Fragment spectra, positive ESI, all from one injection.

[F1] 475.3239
strong (>30%): 249.1568 [C12H22N2NaO2+]
medium (5-30%): 351.0541 274.8408 280.9848 248.9168 338.7688 385.7247 418.8865 334.1476 235.0508 284.9127 371.9923
weak (<5%): 334.2815
Result: Ion formula probably C24H44N4NaO4+. This ion alone may not settle the call. (p = 0.66). Observed at 1.3 min.

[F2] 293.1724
strong (>30%): 293.1708 [C15H26NaO4+ (precursor)]
medium (5-30%): 275.1617 [C15H24NaO3+]
weak (<5%): 276.1621 274.1134 189.0488 200.8071 183.1198
Result: C15H26NaO4+; most likely C15H26O4 as [M+Na]+. No structure assigned. This scan alone may not settle the call. (p = 0.86). Observed at 2.9 min.

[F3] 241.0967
strong (>30%): 241.0964 [C14H13N2O2+ (precursor)] 182.0843 [C12H10N2+•] 181.0762 [C12H9N2+]
medium (5-30%): 183.0877 214.0721 221.1153 226.0758 190.0115 209.0643
Result: C14H13N2O2+; most likely C14H12N2O2 as [M+H]+. No structure assigned. (p = 0.83). Observed at 2.9 min.
Structure candidates for C14H12N2O2 [M+H]+, most likely first: methyl 1-methyl-9H-pyrido[3,4-b]indole-7-carboxylate, COC(=O)c1ccc2c(c1)[nH]c1c(C)nccc12 (0.16); none of these (0.84)

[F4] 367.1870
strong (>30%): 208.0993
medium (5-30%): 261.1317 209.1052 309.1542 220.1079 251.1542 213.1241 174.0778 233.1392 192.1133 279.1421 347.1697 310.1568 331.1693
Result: Ion formula probably C18H27N2O6+. This scan alone may not settle the call. Observed at 3.1 min.

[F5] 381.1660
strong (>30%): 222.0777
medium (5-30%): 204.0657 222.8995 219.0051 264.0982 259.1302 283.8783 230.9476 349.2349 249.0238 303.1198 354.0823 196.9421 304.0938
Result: Ion formula probably C18H25N2O7+. This scan alone may not settle the call. Observed at 3.3 min.

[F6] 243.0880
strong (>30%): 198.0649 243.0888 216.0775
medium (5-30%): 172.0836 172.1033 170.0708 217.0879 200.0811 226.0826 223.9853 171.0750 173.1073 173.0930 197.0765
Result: Composition C12H11N4O2+; not identified further. This scan alone may not settle the call. Observed at 3.5 min.

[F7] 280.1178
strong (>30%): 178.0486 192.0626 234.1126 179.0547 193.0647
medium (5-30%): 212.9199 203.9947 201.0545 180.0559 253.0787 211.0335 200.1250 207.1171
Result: Composition C14H18NO5+; not identified further. This scan alone may not settle the call. Observed at 3.8 min.

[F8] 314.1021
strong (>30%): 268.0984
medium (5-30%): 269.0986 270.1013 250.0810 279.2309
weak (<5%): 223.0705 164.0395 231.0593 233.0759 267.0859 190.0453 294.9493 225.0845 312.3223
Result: Ion formula probably C17H16NO5+. This scan alone may not settle the call. Observed at 3.8 min.

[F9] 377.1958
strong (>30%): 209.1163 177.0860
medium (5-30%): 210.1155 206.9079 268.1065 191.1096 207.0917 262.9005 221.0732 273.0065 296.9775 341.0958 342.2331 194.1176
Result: C21H29O6+; most likely C21H28O6 as [M+H]+. No structure assigned. Some main peaks are unassigned, so the spectrum may be mixed. Observed at 4.3 min.

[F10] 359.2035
strong (>30%): 177.0892 [C9H11N3O+•]
medium (5-30%): 207.1001 [C10H13N3O2+•] 178.0899 253.1436
weak (<5%): 293.1177 265.1367 254.1362 223.1325 313.2165 329.1941 339.2083
Result: [M+H-H2O]+ of C14H28N6O6; best candidate, uncertain: COCN(CO)c1nc(N(COC)COC)nc(N(COC)COC)n1. This ion alone may not settle the call. (p = 0.54). Observed at 4.4 min.

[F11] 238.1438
strong (>30%): 178.1228 [C11H16NO+]
medium (5-30%): 238.1417 [C13H20NO3+ (precursor)] 179.1292
weak (<5%): 180.1297
Result: C13H20NO3+; most likely C13H19NO3 as [M+H]+. No structure assigned. This scan alone may not settle the call. (p = 0.76). Observed at 4.9 min.

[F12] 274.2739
strong (>30%): 274.2737 [C16H36NO2+ (precursor)]
medium (5-30%): 256.2620 [C16H34NO+] 257.2660
weak (<5%): 230.2491 210.0996 235.0566 212.2417 268.7794 231.1670 238.8691 186.8274 258.2694 239.2570
Result: C16H36NO2+; most likely C16H35NO2 as [M+H]+. No structure assigned. This scan alone may not settle the call. (p = 0.83). Observed at 5.3 min.
Structure candidates for C16H35NO2 [M+H]+, most likely first: Lauryldiethanolamine, CCCCCCCCCCCCN(CCO)CCO (0.16); none of these (0.84)

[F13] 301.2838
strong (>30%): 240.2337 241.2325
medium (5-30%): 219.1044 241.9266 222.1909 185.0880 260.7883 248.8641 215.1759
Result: Ion formula probably C17H37N2O2+. This scan alone may not settle the call. Observed at 5.3 min.

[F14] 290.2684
strong (>30%): 242.2475 [C15H32NO+]
medium (5-30%): 272.2645 202.1060 198.0411 282.8918 285.1951 271.0893
Result: Ion formula probably C16H36NO3+. (p = 0.87). Observed at 5.4 min.

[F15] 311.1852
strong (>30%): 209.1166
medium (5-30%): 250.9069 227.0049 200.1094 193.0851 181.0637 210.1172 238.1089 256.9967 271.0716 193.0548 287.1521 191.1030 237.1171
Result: Composition C17H27O5+; not identified further. This scan alone may not settle the call. Some main peaks are unassigned, so the spectrum may be mixed. Observed at 5.5 min.

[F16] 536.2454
strong (>30%): 476.2296 [C25H34NO8+] 536.2440 [C25H39NNaO10+ (precursor)] 214.1575 416.2006
medium (5-30%): 477.2320 337.8403 417.2023 313.9781 413.1966 [C24H29O6+] 197.1413 481.2898 335.1669 [C13H28NaO8+] 387.0825 212.0896 [C8H15NNaO4+]
Result: Ion formula probably C25H39NNaO10+. This scan alone may not settle the call. (p = 0.78). Observed at 5.7 min.

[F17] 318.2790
strong (>30%): 219.1749 [C15H23O+]
medium (5-30%): 220.1767 224.8064 195.0033 265.1296 259.0812 203.1427 [C14H19O+] 290.9251 236.1823 279.0855 204.1421
weak (<5%): 318.2791 [C21H36NO+ (precursor)]
Result: Composition C21H36NO+; not identified further. This scan alone may not settle the call. (p = 0.94). Observed at 5.7 min.

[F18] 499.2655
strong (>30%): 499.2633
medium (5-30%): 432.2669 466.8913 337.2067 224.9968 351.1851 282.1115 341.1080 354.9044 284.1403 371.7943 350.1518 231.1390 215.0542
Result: Ion formula probably C27H40NaO7+. This ion alone may not settle the call. Observed at 5.7 min.

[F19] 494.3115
strong (>30%): 209.1162 [C12H17O3+]
medium (5-30%): 473.7293 189.0850 284.8486 370.1628 210.1140 239.1276 [C13H19O4+] 175.1479 [C13H19+] 205.1005 [C16H13+] 292.8963 300.0683 351.1989 393.0356 469.0872
Result: Ion formula probably C27H44NO7+. (p = 0.61). Observed at 5.7 min.

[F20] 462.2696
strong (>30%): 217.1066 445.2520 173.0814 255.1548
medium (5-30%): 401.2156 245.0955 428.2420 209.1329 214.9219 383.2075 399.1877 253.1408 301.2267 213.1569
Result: Composition C22H40NO9+; not identified further. This scan alone may not settle the call. Observed at 5.8 min.

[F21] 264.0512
strong (>30%): 167.9937 [C7H6NS2+] 169.9870
medium (5-30%): 165.0725 [C10H13S+] 186.8281 229.0961 264.0527 [C13H14NOS2+ (precursor)] 245.0945 194.8567 224.1259 229.0356 202.0639 218.0484 228.0890
weak (<5%): 175.0433
Result: Ion formula probably C13H14NOS2+. This scan alone may not settle the call. (p = 0.73). Observed at 6.0 min.
Structure candidates for C13H13NOS2 [M+H]+, most likely first: 2-(1,3-benzothiazol-2-ylsulfanyl)cyclohexan-1-one, O=C1CCCCC1Sc1nc2ccccc2s1 (0.29); none of these (0.71)

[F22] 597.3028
strong (>30%): 337.2729 [C21H37O3+]
medium (5-30%): 338.2759 397.0335 451.1286 393.0133 359.8944 239.1254 451.4772 327.2103 [C25H27+] 418.9367 489.9558 299.3028 408.4959 414.2589
Result: Tentatively the lipid LPI 18:2 (C27H49O12P, [M+H]+). (p = 0.63). Observed at 6.0 min.

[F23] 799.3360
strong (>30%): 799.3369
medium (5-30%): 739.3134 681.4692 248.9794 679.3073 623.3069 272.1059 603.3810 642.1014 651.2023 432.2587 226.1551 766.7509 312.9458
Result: Neutral losses: C2H4O2 to 739.3134, C6H8O6 to 623.3069. No confident formula. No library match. Observed at 6.0 min.

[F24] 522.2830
strong (>30%): 337.2729 [C21H37O3+]
medium (5-30%): 338.2748 351.2739 [C18H39O6+] 487.2502 505.2280 315.2445 293.0394 320.9239 321.1289 250.9057 446.9250
weak (<5%): 276.1269 191.1037 183.1048
Result: Ion formula probably C24H45NO9P+. (p = 0.75). Observed at 6.1 min.

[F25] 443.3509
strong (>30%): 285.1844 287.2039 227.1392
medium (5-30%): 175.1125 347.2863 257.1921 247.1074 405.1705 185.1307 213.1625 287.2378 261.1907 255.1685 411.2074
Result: Composition C29H47O3+; not identified further. Some main peaks are unassigned, so the spectrum may be mixed. Observed at 6.1 min.

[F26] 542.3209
strong (>30%): 337.2743 [C21H37O3+] 338.2763
medium (5-30%): 483.2425 359.2568 263.2415 281.0807 203.0238 377.9027 182.1090 264.2310 [C17H30NO+] 335.1628 [C15H28O6P+]
weak (<5%): 433.4831 469.1490 355.2190
Result: C26H50NNaO7P+; most likely C26H50NO7P as [M+Na]+. No structure assigned. Likely class: Glycerophospholipids. (p = 0.86). Observed at 6.2 min.

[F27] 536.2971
strong (>30%): 337.2748 [C21H37O3+]
medium (5-30%): 364.2923 240.0956 338.2836 [C24H36N+] 185.0739 320.2052 [C15H30NO6+] 333.1349 [C14H24NO6P+•] 337.2041 [C22H27NO2+•] 503.0423 333.1796 231.0631 [C6H16O7P+] 338.2108 [C22H28NO2+] 402.9090 365.2798 [C19H42O4P+]
Result: Ion formula probably C25H47NO9P+. This scan alone may not settle the call. (p = 0.69). Observed at 6.2 min.

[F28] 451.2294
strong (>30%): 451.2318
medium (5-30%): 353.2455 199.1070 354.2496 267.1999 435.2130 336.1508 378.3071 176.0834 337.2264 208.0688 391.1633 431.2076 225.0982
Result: Ion formula probably C22H36NaO8+. This ion alone may not settle the call. Observed at 6.3 min.

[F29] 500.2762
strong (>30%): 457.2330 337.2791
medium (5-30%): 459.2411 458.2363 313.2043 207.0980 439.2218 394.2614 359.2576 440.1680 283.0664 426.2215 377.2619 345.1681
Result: Ion formula probably C23H44NNaO7P+. This scan alone may not settle the call. Observed at 6.3 min.

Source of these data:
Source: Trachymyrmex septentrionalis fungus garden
Acquired on: maXis
Study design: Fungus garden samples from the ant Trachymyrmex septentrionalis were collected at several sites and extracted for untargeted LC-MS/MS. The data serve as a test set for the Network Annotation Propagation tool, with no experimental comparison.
Method: C18 reversed phase, ESI, maXis Q-TOF
Extract: dichloromethane/methanol
Material: fungus garden
Project: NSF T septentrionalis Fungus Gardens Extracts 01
